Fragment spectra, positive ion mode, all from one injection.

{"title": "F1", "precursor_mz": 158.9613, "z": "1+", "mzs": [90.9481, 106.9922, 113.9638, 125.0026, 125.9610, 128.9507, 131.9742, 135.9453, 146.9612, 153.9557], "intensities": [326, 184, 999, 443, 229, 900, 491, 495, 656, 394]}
Likely inorganic or metal-containing ion. Confidence 0.80. RT 1.0 min.

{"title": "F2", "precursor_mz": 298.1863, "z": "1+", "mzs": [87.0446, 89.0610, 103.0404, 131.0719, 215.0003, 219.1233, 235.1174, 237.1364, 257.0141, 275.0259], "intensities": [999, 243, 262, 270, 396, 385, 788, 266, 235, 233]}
The ion is C12H28NO7+. A better scan would help confirm this. RT 0.8 min.

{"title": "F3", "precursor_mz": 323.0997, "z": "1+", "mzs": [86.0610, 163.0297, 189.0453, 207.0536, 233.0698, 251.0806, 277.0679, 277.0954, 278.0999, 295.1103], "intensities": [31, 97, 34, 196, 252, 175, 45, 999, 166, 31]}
Likely metal adduct ion. Confidence 0.51. RT 1.1 min.

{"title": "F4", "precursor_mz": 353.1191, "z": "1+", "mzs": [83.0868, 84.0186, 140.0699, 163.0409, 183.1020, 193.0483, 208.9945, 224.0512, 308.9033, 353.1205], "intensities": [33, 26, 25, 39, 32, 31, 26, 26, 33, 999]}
Best ion formula, uncertain: C15H22NaO8+. A better scan would help confirm this. RT 1.0 min.

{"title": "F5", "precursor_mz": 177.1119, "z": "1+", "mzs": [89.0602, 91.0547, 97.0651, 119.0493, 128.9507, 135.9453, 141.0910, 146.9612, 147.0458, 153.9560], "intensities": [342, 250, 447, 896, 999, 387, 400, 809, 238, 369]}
Ion C8H17O4+, likely [M+H]+ of C8H16O4; structure open. Much of the strong signal is not assigned to this ion. RT 0.9 min.

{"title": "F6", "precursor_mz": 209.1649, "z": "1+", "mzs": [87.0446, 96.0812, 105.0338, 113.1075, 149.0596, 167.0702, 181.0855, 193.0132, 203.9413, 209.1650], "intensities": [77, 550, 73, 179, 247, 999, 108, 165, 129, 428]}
Best ion formula, uncertain: C12H21N2O+. A better scan would help confirm this. RT 0.9 min.

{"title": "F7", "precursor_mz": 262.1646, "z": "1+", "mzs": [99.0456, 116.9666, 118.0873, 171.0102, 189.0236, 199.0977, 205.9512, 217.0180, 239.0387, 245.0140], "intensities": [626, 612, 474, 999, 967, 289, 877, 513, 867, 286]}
Best ion formula, uncertain: C12H24NO5+. A better scan would help confirm this. Much of the strong signal is not assigned to this ion. RT 0.7 min.

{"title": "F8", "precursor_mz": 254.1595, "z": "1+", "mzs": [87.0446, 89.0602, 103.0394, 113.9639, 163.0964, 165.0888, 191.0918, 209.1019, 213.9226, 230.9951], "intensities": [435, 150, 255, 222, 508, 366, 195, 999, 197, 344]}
Ion C10H24NO6+, likely [M+NH4]+ of C10H20O6; structure open. Confidence 0.77. RT 0.7 min.
Peak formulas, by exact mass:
- 209.1019: C8H17O6+ loss of C2H7N
- 191.0918: C8H15O5+ loss of C2H9NO
- 163.0964: C7H15O4+ loss of C3H9NO2
- 103.0394: C4H7O3+
- 89.0602: C4H9O2+
- 87.0446: C4H7O2+

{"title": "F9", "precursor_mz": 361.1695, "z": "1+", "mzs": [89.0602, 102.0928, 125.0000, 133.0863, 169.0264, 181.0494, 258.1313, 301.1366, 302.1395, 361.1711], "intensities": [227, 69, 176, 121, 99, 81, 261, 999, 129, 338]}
Small ions: 89.0602 C4H9O2+. Possible markers: 89.0602 (polyethylene glycol unit). RT 0.8 min.

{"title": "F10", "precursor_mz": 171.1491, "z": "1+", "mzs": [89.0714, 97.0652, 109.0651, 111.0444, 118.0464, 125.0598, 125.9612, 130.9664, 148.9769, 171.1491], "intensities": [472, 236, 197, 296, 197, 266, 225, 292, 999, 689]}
Best ion formula, uncertain: C9H19N2O+. Much of the strong signal is not assigned to this ion. RT 1.0 min.

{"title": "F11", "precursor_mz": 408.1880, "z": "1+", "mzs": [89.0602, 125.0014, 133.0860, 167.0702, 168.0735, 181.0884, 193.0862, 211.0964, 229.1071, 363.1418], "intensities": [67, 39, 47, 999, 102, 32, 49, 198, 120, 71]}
[M+NH4]+ of C17H26O10; a weak lead is COc1cc(CC(O)CO)cc(OC)c1OC1OC(CO)C(O)C(O)C1O or something close to it. Confidence 0.52. RT 0.8 min.
Ranked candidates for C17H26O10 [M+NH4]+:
- COc1cc(CC(O)CO)cc(OC)c1OC1OC(CO)C(O)C(O)C1O (0.52)
- Todatriol glucoside, COc1cc(CC(O)COC2OC(CO)C(O)C(O)C2O)cc(O)c1OC (0.10)
- COc1cc(CC(O)COC2OC(CO)C(O)C(O)C2O)cc(OC)c1O (0.06)
- other (0.32)
Peak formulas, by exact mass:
- 229.1071: C11H17O5+
- 211.0964: C11H15O4+
- 193.0862: C11H13O3+
- 167.0702: C9H11O3+
- 89.0602: C4H9O2+

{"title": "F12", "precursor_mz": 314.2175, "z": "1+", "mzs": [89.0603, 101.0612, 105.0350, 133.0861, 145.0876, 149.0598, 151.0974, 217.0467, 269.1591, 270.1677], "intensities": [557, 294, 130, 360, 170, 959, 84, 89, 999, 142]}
Best ion formula, uncertain: C13H32NO7+. Confidence 0.70. RT 0.8 min.
Peak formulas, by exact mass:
- 269.1591: C11H25O7+ loss of C2H7N
- 151.0974: C6H15O4+
- 149.0598: C9H9O2+
- 89.0603: C4H9O2+

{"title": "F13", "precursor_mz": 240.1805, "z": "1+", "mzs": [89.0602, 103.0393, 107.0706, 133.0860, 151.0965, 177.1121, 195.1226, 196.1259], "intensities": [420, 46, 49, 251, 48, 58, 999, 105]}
Likely 3,6,9,12-Tetraoxatetradecan-1-ol, CCOCCOCCOCCOCCO (C10H22O5, [M+NH4]+). Likely class: Organooxygen compounds. Confidence 0.73. RT 0.7 min.
Ranked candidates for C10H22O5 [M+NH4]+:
- 3,6,9,12-Tetraoxatetradecan-1-ol, CCOCCOCCOCCOCCO (0.73)
- other (0.27)
Peak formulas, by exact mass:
- 195.1226: C8H19O5+ loss of C2H7N
- 177.1121: C8H17O4+ loss of C2H9NO
- 151.0965: C6H15O4+ from *OCCOCCOCCO
- 107.0706: C4H11O3+ from *OCCOCCO
- 103.0393: C4H7O3+
- 89.0602: C4H9O2+

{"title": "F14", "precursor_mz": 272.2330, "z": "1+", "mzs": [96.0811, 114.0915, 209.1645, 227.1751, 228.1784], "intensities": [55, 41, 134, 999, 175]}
Precursor loses C2H7N to 227.1751. Candidate ion formulas, none certain: C14H30N3O2+, score 0.73. Top candidate: [M+H]+ of C14H29N3O2. If C14H30N3O2+: fragment formulas: 227.1751 C12H23N2O2+, 209.1645 C12H21N2O+, 114.0915 C6H12NO+, 96.0811 C6H10N+. RT 1.0 min.

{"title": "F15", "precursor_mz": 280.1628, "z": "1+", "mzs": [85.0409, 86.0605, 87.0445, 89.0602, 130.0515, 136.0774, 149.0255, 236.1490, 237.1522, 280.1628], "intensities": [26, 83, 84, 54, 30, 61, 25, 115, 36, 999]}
Best ion formula, uncertain: C12H23N3NaO3+. Another ion of the same compound would help confirm this. Confidence 0.78. RT 0.7 min.
Peak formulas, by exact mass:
- 280.1628: C12H23N3NaO3+ precursor
- 87.0445: C4H7O2+
- 86.0605: C4H8NO+

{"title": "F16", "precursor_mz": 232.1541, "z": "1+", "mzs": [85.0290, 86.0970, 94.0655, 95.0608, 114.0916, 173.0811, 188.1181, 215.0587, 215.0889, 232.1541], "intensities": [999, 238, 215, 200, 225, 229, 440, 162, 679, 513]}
Best ion formula, uncertain: C11H22NO4+. Confidence 0.88. RT 0.8 min.
Peak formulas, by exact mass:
- 232.1541: C11H22NO4+ precursor
- 173.0811: C8H13O4+ loss of C3H9N
- 114.0916: C6H12NO+
- 94.0655: C6H8N+
- 86.0970: C5H12N+
- 85.0290: C4H5O2+

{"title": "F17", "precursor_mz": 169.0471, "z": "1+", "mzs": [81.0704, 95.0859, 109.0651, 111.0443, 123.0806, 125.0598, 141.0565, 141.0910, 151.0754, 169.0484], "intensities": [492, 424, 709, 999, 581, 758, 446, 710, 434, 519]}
Best ion formula, uncertain: C6H10NaO4+. A better scan would help confirm this. Much of the strong signal is not assigned to this ion. RT 0.9 min.

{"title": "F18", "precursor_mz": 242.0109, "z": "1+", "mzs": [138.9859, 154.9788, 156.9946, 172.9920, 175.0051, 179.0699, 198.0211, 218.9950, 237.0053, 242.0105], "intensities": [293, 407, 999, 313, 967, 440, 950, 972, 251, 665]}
Likely iron adduct ion: FeC8H12NO4+. Confidence 0.91. RT 0.9 min.

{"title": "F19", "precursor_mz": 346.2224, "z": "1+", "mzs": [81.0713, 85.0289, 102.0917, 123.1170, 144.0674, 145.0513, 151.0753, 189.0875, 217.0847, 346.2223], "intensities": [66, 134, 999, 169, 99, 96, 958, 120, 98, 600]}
Ion C17H32NO6+, likely [M+H]+ of C17H31NO6; structure open. A better scan would help confirm this. Confidence 0.91. RT 1.0 min.
Ranked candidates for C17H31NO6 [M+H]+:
- CC1(C)CC(O)CC(C)(C)N1CCOC(=O)CCC(=O)OCCO (in silico) (0.15)
- COC(=O)CC(OCCN1C(C)(C)CC(O)CC1(C)C)C(=O)OC (0.04)
- other (0.81)
Peak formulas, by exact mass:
- 346.2223: C17H32NO6+ precursor
- 151.0753: C9H11O2+
- 123.1170: C9H15+
- 102.0917: C5H12NO+
- 85.0289: C4H5O2+

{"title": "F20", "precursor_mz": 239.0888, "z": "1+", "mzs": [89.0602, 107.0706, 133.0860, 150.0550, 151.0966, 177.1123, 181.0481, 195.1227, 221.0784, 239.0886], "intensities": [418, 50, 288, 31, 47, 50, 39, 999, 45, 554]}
The ion is C10H16NaO5+. A better scan would help confirm this. RT 0.7 min.

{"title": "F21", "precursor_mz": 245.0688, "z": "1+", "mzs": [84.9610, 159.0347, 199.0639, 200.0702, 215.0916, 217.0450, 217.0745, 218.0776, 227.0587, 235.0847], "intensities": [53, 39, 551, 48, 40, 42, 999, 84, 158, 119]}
Likely metal adduct ion. Confidence 0.85. RT 0.9 min.

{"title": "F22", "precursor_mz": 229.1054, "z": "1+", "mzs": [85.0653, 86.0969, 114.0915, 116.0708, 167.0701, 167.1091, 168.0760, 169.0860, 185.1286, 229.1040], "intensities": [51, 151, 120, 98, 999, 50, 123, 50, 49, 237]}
Small ions: 86.0969 C5H12N+, 85.0653 C5H9O+. Possible markers: 86.0969 (leucine or isoleucine immonium). RT 0.8 min.

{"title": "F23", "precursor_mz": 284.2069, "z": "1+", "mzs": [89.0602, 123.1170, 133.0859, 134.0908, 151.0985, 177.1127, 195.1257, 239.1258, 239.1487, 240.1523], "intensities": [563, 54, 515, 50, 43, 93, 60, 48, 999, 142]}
Tentatively 3,6,9,12,15-Pentaoxaheptadecan-1-ol, CCOCCOCCOCCOCCOCCO (C12H26O6, [M+NH4]+). Likely class: Organooxygen compounds. Confidence 0.54. RT 0.8 min.
Ranked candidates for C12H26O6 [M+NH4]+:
- 3,6,9,12,15-Pentaoxaheptadecan-1-ol, CCOCCOCCOCCOCCOCCO (0.54)
- other (0.46)
Peak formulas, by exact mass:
- 239.1487: C10H23O6+ loss of C2H7N
- 123.1170: C9H15+
- 89.0602: C4H9O2+

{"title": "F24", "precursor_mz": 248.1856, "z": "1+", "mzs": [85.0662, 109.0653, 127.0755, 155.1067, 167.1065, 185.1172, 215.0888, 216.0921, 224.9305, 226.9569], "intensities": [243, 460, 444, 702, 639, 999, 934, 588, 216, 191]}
Best ion formula, uncertain: C12H26NO4+. A better scan would help confirm this. Confidence 0.80. RT 0.8 min.
Ranked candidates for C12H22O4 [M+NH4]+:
- 9-O-ethyl 1-O-methyl nonanedioate, CCOC(=O)CCCCCCCC(=O)OC (0.13)
- 10-ethoxy-10-oxodecanoic acid, CCOC(=O)CCCCCCCCC(=O)O (0.07)
- other (0.80)
Peak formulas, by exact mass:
- 185.1172: C10H17O3+ loss of C2H9NO
- 167.1065: C10H15O2+ loss of C2H11NO2
- 155.1067: C9H15O2+ loss of C3H11NO2
- 127.0755: C7H11O2+
- 109.0653: C7H9O+

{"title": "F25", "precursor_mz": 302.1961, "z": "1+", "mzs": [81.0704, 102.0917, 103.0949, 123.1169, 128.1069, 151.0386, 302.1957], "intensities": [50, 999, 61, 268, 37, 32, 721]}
Tentatively CC1(C)CC(OC(=O)CCC(=O)O)CC(C)(C)N1CCO (C15H27NO5, [M+H]+). Confidence 0.66. RT 0.8 min.
Ranked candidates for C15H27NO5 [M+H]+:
- CC1(C)CC(OC(=O)CCC(=O)O)CC(C)(C)N1CCO (0.66)
- CC1(C)CC(O)CC(C)(C)N1CCOC(=O)CCC(=O)O (0.05)
- CCON1C(C)(C)CC(OC(=O)CCC(=O)O)CC1(C)C (0.04)
- CC(O)N1C(C)(C)CC(OC(=O)CCC(=O)O)CC1(C)C (0.03)
- other (0.22)
Peak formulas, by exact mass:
- 302.1957: C15H28NO5+ precursor
- 123.1169: C9H15+
- 102.0917: C5H12NO+
- 81.0704: C6H9+

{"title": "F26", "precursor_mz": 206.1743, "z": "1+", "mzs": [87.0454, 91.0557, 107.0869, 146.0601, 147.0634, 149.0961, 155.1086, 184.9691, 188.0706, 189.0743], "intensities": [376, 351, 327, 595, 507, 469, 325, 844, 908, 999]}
Best ion formula, uncertain: C10H24NO3+. A better scan would help confirm this. Much of the strong signal is not assigned to this ion. RT 1.0 min.

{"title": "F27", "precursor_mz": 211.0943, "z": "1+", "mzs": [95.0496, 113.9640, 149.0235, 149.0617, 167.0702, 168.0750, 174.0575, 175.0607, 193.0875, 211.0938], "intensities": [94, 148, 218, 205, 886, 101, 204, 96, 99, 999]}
Best ion formula, uncertain: C9H16NaO4+. A better scan would help confirm this. RT 0.7 min.

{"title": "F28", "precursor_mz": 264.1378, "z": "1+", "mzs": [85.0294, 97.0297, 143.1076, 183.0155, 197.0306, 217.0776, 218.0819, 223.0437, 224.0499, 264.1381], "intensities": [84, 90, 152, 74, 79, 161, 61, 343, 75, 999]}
No annotation. RT 1.0 min.

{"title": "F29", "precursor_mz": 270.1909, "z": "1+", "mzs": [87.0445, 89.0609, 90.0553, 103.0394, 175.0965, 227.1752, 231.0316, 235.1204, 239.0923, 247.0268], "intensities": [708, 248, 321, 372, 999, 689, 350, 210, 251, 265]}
Best ion formula, uncertain: C11H28NO6+. RT 0.8 min.

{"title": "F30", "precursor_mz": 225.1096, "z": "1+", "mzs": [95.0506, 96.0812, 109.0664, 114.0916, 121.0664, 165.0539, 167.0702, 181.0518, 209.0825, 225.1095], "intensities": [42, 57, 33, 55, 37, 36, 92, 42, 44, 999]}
Best ion formula, uncertain: C10H18NaO4+. A better scan would help confirm this. RT 0.7 min.

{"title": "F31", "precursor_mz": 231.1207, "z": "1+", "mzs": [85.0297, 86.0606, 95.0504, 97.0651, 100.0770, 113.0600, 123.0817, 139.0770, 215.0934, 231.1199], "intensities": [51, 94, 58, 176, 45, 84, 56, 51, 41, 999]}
Small ions: 86.0606 C4H8NO+. RT 1.0 min.

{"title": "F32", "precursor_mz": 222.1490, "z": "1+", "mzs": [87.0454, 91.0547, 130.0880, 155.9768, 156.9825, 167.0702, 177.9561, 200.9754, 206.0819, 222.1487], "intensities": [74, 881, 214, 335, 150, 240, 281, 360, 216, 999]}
Best ion formula, uncertain: C13H20NO2+. A better scan would help confirm this. RT 0.9 min.

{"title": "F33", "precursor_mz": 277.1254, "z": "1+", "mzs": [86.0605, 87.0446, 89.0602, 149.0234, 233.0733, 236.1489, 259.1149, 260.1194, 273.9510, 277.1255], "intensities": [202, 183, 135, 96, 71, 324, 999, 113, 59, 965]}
Precursor loses H2O to 259.1149. Small ions: 89.0602 C4H9O2+, 87.0446 C4H7O2+. RT 0.7 min.

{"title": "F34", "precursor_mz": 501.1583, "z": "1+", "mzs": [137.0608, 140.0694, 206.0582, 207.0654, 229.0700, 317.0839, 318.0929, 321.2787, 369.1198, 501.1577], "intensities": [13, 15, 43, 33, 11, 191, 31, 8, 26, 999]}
[M+Na]+ of C20H30O13; a weak lead is COc1cc(OC)c(OC2OC(COC3OCC(O)(CO)C3O)C(O)C(O)C2O)c(OC)c1 or something close to it. Likely class: Organooxygen compounds. Confidence 0.51. RT 0.7 min.
Peak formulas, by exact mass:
- 501.1577: C20H30NaO13+ precursor
- 317.0839: C11H18NaO9+
- 229.0700: C10H13O6+
- 207.0654: C11H11O4+
- 206.0582: C11H10O4+•

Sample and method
Listed for the study as a whole: Homo sapiens, environmental samples
Instrument: Orbitrap (Q-Exactive)
Preparation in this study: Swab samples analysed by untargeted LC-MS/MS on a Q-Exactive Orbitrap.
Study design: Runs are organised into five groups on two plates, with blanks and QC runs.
Material: swab
